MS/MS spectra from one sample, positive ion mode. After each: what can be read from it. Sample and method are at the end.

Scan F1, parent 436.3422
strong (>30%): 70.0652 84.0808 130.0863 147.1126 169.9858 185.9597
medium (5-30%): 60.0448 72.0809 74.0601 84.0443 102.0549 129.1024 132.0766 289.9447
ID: Composition C26H46NO4+; not identified further. This scan alone may not settle the call. tR 0.2 min.

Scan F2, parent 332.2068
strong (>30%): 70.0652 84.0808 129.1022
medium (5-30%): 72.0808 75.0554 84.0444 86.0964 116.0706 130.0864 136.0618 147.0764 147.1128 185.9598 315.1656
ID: Ion formula probably C16H30NO6+. The call may need more than this one scan. tR 0.2 min.

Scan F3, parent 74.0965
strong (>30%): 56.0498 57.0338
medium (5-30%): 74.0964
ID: Composition C4H12N+; not identified further. Much of the strong signal is not assigned to this ion. tR 0.2 min.

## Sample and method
Organism: Mus musculus
MS platform: Q Exactive
Distance from anus: 50 cm
Setting: duodenum
Method: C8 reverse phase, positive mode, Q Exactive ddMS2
Material: small intestine tissue
Treatment: uninfected control
Time: 89 days post infection
Health: healthy
Project: Mice GIMap Small-Intestine Positive
Repository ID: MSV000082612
